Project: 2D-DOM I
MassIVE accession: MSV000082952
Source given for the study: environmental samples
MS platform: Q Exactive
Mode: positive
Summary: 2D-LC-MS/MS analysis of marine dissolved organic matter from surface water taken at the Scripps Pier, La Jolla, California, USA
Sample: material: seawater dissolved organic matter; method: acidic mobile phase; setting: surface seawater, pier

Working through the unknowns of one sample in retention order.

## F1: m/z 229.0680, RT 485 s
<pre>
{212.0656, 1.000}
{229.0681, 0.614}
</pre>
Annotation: Ion C14H13OS+, likely [M+H]+ of C14H12OS; structure open. Estimated probability 0.77.
Chance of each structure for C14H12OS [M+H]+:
  2,8-dimethyldibenzothiophene 5-oxide, Cc1ccc2c(c1)-c1cc(C)ccc1S2=O 0.17
  2-methyl-9H-thioxanthene 10-oxide, Cc1ccc2c(c1)Cc1ccccc1S2=O 0.05
  2-methylsulfinyl-9H-fluorene, CS(=O)c1ccc2c(c1)Cc1ccccc1-2 0.03
  3,7-dimethyldibenzothiophene 5-oxide, Cc1ccc2c(c1)S(=O)c1cc(C)ccc1-2 0.03
  not listed 0.72
Fragment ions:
  m/z 229.0681 C14H13OS+ (precursor)
  m/z 212.0656 C14H12S+•

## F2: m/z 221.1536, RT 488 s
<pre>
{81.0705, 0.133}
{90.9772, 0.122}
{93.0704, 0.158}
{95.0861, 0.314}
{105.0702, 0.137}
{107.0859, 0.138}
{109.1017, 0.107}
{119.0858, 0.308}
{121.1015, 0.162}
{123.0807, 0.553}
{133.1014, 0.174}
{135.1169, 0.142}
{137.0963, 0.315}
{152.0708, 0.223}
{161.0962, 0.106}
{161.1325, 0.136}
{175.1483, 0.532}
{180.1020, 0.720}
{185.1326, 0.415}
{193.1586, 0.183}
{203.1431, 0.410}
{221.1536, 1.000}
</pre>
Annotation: Composition C14H21O2+; not identified further. Estimated probability 1.00.
Fragment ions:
  m/z 221.1536 C14H21O2+ (precursor)
  m/z 203.1431 C14H19O+ loss of H2O
  m/z 193.1586 C13H21O+ loss of CO
  m/z 185.1326 C14H17+ loss of 2 H2O
  m/z 175.1483 C13H19+ loss of CH2O2
  m/z 161.1325 C12H17+ loss of C2H4O2
  m/z 161.0962 C11H13O+ loss of C3H8O
  m/z 137.0963 C9H13O+ loss of C5H8O
  m/z 135.1169 C10H15+ loss of C4H6O2
  m/z 133.1014 C10H13+ loss of C4H8O2
  m/z 123.0807 C8H11O+ loss of C6H10O
  m/z 121.1015 C9H13+
  m/z 119.0858 C9H11+
  m/z 109.1017 C8H13+
  m/z 107.0859 C8H11+
  m/z 105.0702 C8H9+
  m/z 95.0861 C7H11+
  m/z 93.0704 C7H9+
  m/z 81.0705 C6H9+

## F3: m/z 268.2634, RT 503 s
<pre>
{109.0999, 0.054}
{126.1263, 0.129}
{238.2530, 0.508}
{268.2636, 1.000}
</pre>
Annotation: Neutral losses: CH2O to 238.2530. Ranked ion formulas (unconfirmed): C17H34NO+ 0.76.

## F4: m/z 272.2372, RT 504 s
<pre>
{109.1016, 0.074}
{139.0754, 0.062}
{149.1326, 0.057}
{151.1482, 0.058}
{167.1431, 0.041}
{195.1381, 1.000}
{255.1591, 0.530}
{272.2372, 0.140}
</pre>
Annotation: Fragments with one fitting formula: 151.1482 C11H19+, 149.1326 C11H17+, 109.1016 C8H13+.

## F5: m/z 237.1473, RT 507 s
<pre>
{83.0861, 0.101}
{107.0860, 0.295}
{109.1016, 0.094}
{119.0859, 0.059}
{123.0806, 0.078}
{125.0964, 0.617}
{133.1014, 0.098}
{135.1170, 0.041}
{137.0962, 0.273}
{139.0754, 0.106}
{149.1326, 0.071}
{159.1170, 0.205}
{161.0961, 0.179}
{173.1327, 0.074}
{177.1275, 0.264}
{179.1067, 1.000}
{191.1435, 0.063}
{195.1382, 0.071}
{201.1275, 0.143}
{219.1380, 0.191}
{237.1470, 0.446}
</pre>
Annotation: Neutral losses: H2O to 219.1380, 2 H2O to 201.1275, C2H4O2 to 177.1275. Fragments with one fitting formula: 173.1327 C13H17+, 159.1170 C12H15+, 149.1326 C11H17+, 137.0962 C9H13O+, 133.1014 C10H13+, 125.0964 C8H13O+, 123.0806 C8H11O+, 119.0859 C9H11+, 109.1016 C8H13+, 107.0860 C8H11+, 83.0861 C6H11+.

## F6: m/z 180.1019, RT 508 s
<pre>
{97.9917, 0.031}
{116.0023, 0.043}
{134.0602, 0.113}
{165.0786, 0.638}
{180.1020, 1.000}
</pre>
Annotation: [M+H]+ of C10H13NO2; best candidate, uncertain: ethyl 4-(methylamino)benzoate, CCOC(=O)c1ccc(NC)cc1. Class: Benzene and substituted derivatives. Estimated probability 0.59.
Chance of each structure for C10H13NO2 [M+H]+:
  ethyl 4-(methylamino)benzoate, CCOC(=O)c1ccc(NC)cc1 0.59
  methyl 4-(dimethylamino)benzoate, COC(=O)c1ccc(N(C)C)cc1 0.04
  not listed 0.37
Fragment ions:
  m/z 180.1020 C10H14NO2+ (precursor)
  m/z 165.0786 C9H11NO2+•
  m/z 134.0602 C8H8NO+ loss of C2H6O

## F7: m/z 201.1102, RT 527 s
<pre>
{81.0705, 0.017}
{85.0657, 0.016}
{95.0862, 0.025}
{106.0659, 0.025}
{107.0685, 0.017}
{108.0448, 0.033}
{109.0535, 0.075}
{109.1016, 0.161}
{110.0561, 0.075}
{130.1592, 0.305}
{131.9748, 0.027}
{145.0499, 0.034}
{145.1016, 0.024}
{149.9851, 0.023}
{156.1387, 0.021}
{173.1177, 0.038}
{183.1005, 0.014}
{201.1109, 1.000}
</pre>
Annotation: Fragments with one fitting formula: 106.0659 C7H8N+.

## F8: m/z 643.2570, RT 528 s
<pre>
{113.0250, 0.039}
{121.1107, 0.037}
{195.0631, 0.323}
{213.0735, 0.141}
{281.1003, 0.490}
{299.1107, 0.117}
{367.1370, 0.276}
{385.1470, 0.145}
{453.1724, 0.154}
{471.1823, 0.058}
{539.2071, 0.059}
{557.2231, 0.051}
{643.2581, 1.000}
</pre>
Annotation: [M+Na]+ of C28H44O15, probably CC(O)CC(=O)OC(C)CC(=O)OC(C)CC(=O)OC(C)CC(=O)OC(C)CC(=O)OC(C)CC(=O)OC(C)CC(=O)O. Class: Carboxylic acids and derivatives. Estimated probability 0.80.
Chance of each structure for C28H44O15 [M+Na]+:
  CC(O)CC(=O)OC(C)CC(=O)OC(C)CC(=O)OC(C)CC(=O)OC(C)CC(=O)OC(C)CC(=O)OC(C)CC(=O)O 0.80
  not listed 0.20
Fragment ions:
  m/z 643.2581 C28H44NaO15+ (precursor)
  m/z 385.1470 C16H26NaO9+
  m/z 367.1370 C16H24NaO8+
  m/z 299.1107 C12H20NaO7+
  m/z 281.1003 C12H18NaO6+
  m/z 213.0735 C8H14NaO5+
  m/z 195.0631 C8H12NaO4+

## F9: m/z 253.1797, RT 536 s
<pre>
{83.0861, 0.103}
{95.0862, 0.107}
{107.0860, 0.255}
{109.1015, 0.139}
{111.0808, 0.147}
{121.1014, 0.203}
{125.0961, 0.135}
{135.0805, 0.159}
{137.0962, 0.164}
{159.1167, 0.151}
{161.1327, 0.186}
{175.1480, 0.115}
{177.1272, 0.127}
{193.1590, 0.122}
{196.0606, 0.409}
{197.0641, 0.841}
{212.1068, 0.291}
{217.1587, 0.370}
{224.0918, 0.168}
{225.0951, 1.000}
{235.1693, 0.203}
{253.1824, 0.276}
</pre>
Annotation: Ion C15H25O3+, likely [M+H]+ of C15H24O3; structure open. Estimated probability 0.83.
Fragment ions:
  m/z 253.1824 C15H25O3+ (precursor)
  m/z 235.1693 C15H23O2+ loss of H2O
  m/z 217.1587 C15H21O+ loss of 2 H2O
  m/z 193.1590 C13H21O+ loss of C2H4O2
  m/z 177.1272 C12H17O+ loss of C3H8O2
  m/z 175.1480 C13H19+ loss of C2H6O3
  m/z 161.1327 C12H17+ loss of C3H8O3
  m/z 159.1167 C12H15+ loss of C3H10O3
  m/z 137.0962 C9H13O+
  m/z 135.0805 C9H11O+
  m/z 125.0961 C8H13O+
  m/z 121.1014 C9H13+
  m/z 111.0808 C7H11O+
  m/z 109.1015 C8H13+
  m/z 107.0860 C8H11+
  m/z 95.0862 C7H11+
  m/z 83.0861 C6H11+

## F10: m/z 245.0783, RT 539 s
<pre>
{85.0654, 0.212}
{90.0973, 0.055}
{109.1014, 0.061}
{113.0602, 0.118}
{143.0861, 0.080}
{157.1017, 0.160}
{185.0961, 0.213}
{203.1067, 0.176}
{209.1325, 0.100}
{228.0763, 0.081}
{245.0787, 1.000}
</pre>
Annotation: Best ion formula, uncertain: C12H14NaO4+. This scan alone may not settle the call. Estimated probability 0.71.
Chance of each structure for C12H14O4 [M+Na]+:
  dimecrotic acid, COc1ccc(C(C)=CC(=O)O)c(OC)c1 0.15
  not listed 0.85
Fragment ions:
  m/z 245.0787 C12H14NaO4+ (precursor)
  m/z 228.0763 C12H13NaO3+•
  m/z 143.0861 C11H11+
  m/z 113.0602 C6H9O2+
  m/z 109.1014 C8H13+
  m/z 85.0654 C5H9O+

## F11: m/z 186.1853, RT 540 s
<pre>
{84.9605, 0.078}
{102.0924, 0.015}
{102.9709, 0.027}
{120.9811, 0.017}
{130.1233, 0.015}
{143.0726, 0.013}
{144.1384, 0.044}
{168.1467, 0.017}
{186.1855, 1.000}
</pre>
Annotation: Ion C11H24NO+, likely [M+H]+ of C11H23NO; structure open.

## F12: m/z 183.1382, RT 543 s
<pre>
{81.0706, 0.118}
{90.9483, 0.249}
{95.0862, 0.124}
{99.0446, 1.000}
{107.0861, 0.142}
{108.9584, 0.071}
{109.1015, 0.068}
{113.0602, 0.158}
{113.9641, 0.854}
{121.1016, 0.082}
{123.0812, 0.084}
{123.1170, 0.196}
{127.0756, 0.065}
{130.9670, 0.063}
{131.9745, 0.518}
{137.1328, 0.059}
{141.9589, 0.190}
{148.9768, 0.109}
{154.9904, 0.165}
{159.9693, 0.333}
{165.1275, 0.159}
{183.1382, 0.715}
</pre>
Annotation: Ion C11H19O2+, likely [M+H]+ of C11H18O2; structure open.

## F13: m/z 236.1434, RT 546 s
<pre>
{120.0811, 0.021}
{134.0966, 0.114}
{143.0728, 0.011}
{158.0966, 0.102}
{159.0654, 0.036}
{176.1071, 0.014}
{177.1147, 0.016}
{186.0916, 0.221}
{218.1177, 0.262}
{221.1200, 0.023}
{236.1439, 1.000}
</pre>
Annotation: Neutral losses: C6H6 to 158.0966. Fragments with one fitting formula: 158.0966 C11H12N+.

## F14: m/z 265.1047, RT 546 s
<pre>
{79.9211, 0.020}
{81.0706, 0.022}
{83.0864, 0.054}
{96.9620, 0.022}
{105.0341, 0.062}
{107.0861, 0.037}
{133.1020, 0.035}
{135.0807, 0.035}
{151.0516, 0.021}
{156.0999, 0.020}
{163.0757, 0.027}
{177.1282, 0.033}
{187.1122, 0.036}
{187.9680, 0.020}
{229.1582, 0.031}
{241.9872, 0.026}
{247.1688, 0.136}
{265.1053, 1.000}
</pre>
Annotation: Fragments with one fitting formula: 135.0807 C9H11O+, 133.1020 C10H13+, 107.0861 C8H11+, 81.0706 C6H9+.

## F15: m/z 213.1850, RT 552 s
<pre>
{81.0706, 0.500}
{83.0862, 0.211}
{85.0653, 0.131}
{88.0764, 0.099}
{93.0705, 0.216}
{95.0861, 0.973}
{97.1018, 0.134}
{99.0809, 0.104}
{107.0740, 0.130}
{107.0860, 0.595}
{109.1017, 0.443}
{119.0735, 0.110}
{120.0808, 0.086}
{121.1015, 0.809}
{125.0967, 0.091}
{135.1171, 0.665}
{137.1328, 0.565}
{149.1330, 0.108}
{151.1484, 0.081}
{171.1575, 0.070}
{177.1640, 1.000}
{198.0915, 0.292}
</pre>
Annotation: Ion C13H25O2+, likely [M+H]+ of C13H24O2; structure open. Estimated probability 0.89.
Fragment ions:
  m/z 177.1640 C13H21+ loss of 2 H2O
  m/z 151.1484 C11H19+ loss of C2H6O2
  m/z 149.1330 C11H17+ loss of C2H8O2
  m/z 137.1328 C10H17+ loss of C3H8O2
  m/z 135.1171 C10H15+ loss of C3H10O2
  m/z 125.0967 C8H13O+ loss of C5H12O
  m/z 109.1017 C8H13+
  m/z 107.0860 C8H11+
  m/z 99.0809 C6H11O+
  m/z 97.1018 C7H13+
  m/z 95.0861 C7H11+
  m/z 93.0705 C7H9+
  m/z 85.0653 C5H9O+
  m/z 83.0862 C6H11+
  m/z 81.0706 C6H9+

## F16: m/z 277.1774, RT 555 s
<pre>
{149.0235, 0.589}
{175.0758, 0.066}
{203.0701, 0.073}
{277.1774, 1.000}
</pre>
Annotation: Composition C15H26NaO3+; not identified further. This ion alone may not settle the call.

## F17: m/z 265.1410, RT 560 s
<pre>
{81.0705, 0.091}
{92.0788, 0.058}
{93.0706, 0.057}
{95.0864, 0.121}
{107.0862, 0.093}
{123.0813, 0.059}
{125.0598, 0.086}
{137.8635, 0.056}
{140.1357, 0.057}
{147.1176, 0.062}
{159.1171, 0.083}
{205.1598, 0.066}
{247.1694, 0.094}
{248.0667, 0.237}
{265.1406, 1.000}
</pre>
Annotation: Ion C13H22NaO4+, likely [M+Na]+ of C13H22O4; structure open. This ion alone may not settle the call. Estimated probability 0.91.
Fragment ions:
  m/z 265.1406 C13H22NaO4+ (precursor)
  m/z 159.1171 C12H15+
  m/z 147.1176 C11H15+
  m/z 125.0598 C7H9O2+
  m/z 123.0813 C8H11O+
  m/z 107.0862 C8H11+
  m/z 95.0864 C7H11+
  m/z 93.0706 C7H9+
  m/z 81.0705 C6H9+

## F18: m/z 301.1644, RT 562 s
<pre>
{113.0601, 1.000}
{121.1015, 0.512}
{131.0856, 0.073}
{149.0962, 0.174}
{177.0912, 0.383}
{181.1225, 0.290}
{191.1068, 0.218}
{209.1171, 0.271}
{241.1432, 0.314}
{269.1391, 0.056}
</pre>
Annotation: Ion C15H25O6+, likely [M+H]+ of C15H24O6; structure open. Estimated probability 0.87.
Fragment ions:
  m/z 269.1391 C14H21O5+ loss of CH4O
  m/z 241.1432 C13H21O4+ loss of C2H4O2
  m/z 209.1171 C12H17O3+ loss of C3H8O3
  m/z 191.1068 C12H15O2+
  m/z 181.1225 C11H17O2+
  m/z 149.0962 C10H13O+
  m/z 131.0856 C10H11+
  m/z 121.1015 C9H13+
  m/z 113.0601 C6H9O2+

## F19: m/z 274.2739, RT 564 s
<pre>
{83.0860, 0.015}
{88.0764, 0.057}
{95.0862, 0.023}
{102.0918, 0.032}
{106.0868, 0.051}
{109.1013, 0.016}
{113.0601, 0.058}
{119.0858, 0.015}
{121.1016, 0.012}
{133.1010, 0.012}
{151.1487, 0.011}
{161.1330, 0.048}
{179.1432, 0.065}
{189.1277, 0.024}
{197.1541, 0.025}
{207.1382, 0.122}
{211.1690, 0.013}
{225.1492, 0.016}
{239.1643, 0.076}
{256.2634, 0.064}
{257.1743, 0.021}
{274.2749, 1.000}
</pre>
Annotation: Composition C16H36NO2+; not identified further.

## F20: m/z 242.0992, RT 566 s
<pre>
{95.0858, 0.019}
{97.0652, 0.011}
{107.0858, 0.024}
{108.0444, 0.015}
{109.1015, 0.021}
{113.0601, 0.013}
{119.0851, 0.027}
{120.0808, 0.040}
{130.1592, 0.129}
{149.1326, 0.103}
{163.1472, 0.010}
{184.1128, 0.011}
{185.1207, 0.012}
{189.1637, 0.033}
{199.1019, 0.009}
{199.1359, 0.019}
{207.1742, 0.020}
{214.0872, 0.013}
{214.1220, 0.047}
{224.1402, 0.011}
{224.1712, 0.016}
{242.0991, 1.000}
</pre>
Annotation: Fragments with one fitting formula: 113.0601 C6H9O2+, 97.0652 C6H9O+.

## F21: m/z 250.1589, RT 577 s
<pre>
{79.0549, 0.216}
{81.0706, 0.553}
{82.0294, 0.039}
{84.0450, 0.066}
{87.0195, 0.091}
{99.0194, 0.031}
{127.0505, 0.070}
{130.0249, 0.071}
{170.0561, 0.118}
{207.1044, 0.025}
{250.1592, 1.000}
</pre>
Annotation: Ranked ion formulas (unconfirmed): C18H20N+ 0.91. Top candidate: [M+H]+ of C18H19N. Under C18H20N+: peaks explained: 81.0706 C6H9+, 79.0549 C6H7+.

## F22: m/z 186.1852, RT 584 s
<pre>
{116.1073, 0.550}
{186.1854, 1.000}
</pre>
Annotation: Ion C11H24NO+, likely [M+H]+ of C11H23NO; structure open. Estimated probability 0.90.
Fragment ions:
  m/z 186.1854 C11H24NO+ (precursor)
  m/z 116.1073 C6H14NO+ loss of C5H10
